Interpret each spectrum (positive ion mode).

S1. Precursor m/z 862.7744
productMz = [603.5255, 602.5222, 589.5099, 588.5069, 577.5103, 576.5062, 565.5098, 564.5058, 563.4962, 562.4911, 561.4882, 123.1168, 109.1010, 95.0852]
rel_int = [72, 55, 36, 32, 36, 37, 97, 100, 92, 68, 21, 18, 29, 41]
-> Composition C54H102NO6+; not identified further. The selected precursor is its M+2 isotope peak. RT = 1639 s

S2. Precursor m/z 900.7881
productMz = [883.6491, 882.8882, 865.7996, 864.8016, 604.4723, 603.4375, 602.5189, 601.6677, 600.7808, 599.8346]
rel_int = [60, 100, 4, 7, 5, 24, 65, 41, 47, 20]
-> Composition C57H104NO6+; not identified further. The selected precursor is its M+2 isotope peak. RT = 1627 s

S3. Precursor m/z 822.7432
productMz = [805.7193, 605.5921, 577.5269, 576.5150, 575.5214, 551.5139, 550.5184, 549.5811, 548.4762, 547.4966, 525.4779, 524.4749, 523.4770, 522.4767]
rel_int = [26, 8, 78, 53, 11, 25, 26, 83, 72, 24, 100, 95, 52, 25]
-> Best ion formula, uncertain: C51H98NO6+. The selected precursor is its M+2 isotope peak. RT = 1625 s

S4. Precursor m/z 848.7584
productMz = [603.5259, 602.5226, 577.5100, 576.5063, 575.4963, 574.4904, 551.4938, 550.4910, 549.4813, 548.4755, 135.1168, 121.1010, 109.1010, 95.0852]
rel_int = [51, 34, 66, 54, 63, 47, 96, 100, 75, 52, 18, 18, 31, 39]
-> Composition C53H100NO6+; not identified further. The selected precursor is its M+2 isotope peak. RT = 1622 s

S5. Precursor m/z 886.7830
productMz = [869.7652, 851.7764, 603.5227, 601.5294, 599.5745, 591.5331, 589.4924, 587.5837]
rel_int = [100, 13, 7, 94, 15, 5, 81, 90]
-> Best ion formula, uncertain: C56H104NO6+. RT = 1639 s

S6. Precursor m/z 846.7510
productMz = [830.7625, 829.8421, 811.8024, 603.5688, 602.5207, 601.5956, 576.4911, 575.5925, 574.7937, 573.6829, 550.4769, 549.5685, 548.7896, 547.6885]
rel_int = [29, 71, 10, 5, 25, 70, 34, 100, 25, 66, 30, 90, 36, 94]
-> Best ion formula, uncertain: C53H100NO6+. RT = 1620 s

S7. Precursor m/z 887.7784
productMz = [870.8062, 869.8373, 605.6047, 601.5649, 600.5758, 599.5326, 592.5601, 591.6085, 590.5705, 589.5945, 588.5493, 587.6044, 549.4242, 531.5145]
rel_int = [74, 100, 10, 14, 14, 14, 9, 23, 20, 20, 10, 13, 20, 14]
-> Best ion formula, uncertain: C55H103N2O6+. This ion alone may not settle the call. RT = 1623 s

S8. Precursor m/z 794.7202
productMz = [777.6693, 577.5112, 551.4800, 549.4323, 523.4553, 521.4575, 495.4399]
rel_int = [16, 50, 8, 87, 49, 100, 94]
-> Likely formula C49H92O6 ([M+NH4]+, ion C49H96NO6+). RT = 1621 s

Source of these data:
Source: Homo sapiens
Preparation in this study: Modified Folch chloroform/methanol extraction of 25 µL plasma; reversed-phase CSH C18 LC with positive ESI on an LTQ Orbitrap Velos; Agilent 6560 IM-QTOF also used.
Material: plasma
Extract: modified Folch chloroform/methanol
Method: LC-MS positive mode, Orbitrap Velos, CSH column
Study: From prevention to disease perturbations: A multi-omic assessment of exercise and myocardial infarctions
